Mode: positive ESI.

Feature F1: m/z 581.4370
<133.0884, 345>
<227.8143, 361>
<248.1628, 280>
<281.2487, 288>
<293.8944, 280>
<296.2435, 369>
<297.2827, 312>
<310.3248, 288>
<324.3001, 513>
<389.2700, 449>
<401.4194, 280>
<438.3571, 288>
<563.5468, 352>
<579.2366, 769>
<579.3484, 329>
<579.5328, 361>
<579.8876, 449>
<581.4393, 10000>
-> Tentative composition C32H62NaO7+. This ion alone may not settle the call. It comes off at 555 s.

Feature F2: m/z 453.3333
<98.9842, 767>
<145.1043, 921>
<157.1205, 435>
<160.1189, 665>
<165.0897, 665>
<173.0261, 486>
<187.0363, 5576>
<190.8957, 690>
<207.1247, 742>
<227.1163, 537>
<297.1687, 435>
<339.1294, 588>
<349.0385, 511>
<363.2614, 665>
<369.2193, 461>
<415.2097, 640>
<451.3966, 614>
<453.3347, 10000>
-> Tentative composition C30H45O3+. This scan alone may not settle the call. It comes off at 552 s.

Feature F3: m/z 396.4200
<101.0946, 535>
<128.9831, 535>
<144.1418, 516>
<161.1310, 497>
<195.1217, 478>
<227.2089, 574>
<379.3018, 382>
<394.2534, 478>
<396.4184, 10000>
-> Tentative composition C26H54NO+. This scan alone may not settle the call. It comes off at 567 s.

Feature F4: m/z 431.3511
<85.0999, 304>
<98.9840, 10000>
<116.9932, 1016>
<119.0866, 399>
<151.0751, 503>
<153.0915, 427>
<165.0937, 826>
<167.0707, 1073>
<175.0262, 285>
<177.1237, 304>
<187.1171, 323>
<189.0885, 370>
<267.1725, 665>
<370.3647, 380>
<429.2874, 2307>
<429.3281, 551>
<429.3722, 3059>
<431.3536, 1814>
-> Tentative composition C28H47O3+. This scan alone may not settle the call. Much of the strong signal is not assigned to this ion. It comes off at 549 s.

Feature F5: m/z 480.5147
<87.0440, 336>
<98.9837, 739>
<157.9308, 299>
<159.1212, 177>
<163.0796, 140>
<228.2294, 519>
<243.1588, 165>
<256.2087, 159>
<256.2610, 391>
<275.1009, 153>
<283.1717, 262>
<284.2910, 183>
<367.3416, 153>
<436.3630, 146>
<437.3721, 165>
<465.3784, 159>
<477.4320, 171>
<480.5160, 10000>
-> Tentative composition C32H66NO+. This scan alone may not settle the call. It comes off at 566 s.

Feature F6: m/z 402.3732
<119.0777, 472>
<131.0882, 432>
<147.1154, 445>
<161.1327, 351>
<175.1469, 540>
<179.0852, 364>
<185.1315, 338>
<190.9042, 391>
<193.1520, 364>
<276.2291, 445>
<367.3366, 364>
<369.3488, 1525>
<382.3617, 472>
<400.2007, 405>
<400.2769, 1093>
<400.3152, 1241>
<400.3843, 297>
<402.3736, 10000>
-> Tentative composition C27H48NO+. This scan alone may not settle the call. It comes off at 565 s.

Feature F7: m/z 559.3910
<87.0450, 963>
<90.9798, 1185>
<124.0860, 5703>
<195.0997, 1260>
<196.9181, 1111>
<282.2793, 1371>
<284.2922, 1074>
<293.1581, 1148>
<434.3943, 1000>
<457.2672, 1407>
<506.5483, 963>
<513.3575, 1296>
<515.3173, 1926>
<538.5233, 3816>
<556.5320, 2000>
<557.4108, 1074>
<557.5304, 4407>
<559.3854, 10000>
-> Low-mass fragments fit 124.0860 C6H10N3+. It comes off at 563 s.

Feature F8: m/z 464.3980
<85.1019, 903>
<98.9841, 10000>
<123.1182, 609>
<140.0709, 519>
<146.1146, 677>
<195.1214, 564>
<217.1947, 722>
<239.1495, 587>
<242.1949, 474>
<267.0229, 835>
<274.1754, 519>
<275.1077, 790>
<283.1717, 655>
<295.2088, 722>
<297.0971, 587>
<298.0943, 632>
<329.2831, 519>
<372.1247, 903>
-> Low-mass fragments fit 140.0709 C7H10NO2+, 85.1019 C6H13+. It comes off at 559 s.

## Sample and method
Source: Homo sapiens
MS platform: maXis impact HD
Method: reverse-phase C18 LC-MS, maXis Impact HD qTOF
Extract: 90% ethanol-water
Material: stool (fecal swab)
Study: American Gut Phase 1 - Metabolomics
MassIVE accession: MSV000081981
